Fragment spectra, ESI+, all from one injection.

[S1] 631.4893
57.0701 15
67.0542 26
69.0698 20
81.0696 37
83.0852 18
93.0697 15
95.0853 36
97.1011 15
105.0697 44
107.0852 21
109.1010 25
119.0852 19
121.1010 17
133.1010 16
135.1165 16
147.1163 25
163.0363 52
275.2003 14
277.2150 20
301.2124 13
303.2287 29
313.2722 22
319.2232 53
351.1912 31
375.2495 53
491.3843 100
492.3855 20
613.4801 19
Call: Composition C37H68NaO6+; not identified further. Class: Glycerolipids. RT 612 s.
Fragment ions: m/z 613.4801 C37H66NaO5+ | m/z 375.2495 C21H36NaO4+ | m/z 319.2232 C18H32NaO3+ | m/z 313.2722 C19H37O3+ | m/z 303.2287 C18H32NaO2+ | m/z 301.2124 C18H30NaO2+ | m/z 277.2150 C18H29O2+ | m/z 275.2003 C18H27O2+ | m/z 163.0363 C7H8NaO3+ | m/z 147.1163 C11H15+ | m/z 135.1165 C10H15+ | m/z 133.1010 C10H13+ | m/z 121.1010 C9H13+ | m/z 119.0852 C9H11+ | m/z 109.1010 C8H13+ | m/z 107.0852 C8H11+ | m/z 105.0697 C8H9+ | m/z 97.1011 C7H13+ | m/z 95.0853 C7H11+ | m/z 93.0697 C7H9+ | m/z 83.0852 C6H11+ | m/z 81.0696 C6H9+ | m/z 69.0698 C5H9+ | m/z 67.0542 C5H7+ | m/z 57.0701 C4H9+

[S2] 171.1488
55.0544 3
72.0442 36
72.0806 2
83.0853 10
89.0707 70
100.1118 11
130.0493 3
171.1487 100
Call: Likely formula C9H18N2O ([M+H]+, ion C9H19N2O+). RT 614 s.
Fragment ions: m/z 171.1487 C9H19N2O+ precursor | m/z 100.1118 C6H14N+ | m/z 89.0707 C3H9N2O+ | m/z 83.0853 C6H11+ | m/z 72.0442 C3H6NO+ | m/z 55.0544 C4H7+
Chance of each structure for C9H18N2O [M+H]+: 0.28 3-Cyclohexyl-1,1-dimethylurea, CN(C)C(=O)NC1CCCCC1 | 0.72 none of these

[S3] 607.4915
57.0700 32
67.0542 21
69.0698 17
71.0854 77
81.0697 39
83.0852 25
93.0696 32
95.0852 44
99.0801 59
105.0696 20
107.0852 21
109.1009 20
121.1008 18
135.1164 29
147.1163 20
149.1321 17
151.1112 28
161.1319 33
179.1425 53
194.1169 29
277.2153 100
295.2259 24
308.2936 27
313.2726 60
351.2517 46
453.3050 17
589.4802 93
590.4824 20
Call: Best ion formula, uncertain: C37H67O6+. RT 615 s.
Fragment ions: m/z 589.4802 C37H65O5+ | m/z 351.2517 C21H35O4+ | m/z 313.2726 C19H37O3+ | m/z 295.2259 C18H31O3+ | m/z 277.2153 C18H29O2+ | m/z 179.1425 C12H19O+ | m/z 161.1319 C12H17+ | m/z 151.1112 C10H15O+ | m/z 149.1321 C11H17+ | m/z 147.1163 C11H15+ | m/z 135.1164 C10H15+ | m/z 121.1008 C9H13+ | m/z 109.1009 C8H13+ | m/z 107.0852 C8H11+ | m/z 105.0696 C8H9+ | m/z 99.0801 C6H11O+ | m/z 95.0852 C7H11+ | m/z 93.0696 C7H9+ | m/z 83.0852 C6H11+ | m/z 81.0697 C6H9+ | m/z 71.0854 C5H11+ | m/z 69.0698 C5H9+ | m/z 67.0542 C5H7+ | m/z 57.0700 C4H9+

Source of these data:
Sample origin: Alternaria
Instrument: Q Exactive
Sample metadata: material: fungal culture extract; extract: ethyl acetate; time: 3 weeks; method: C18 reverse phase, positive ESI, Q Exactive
Title: Chemical and Genetic Fungal Diversity
Accession: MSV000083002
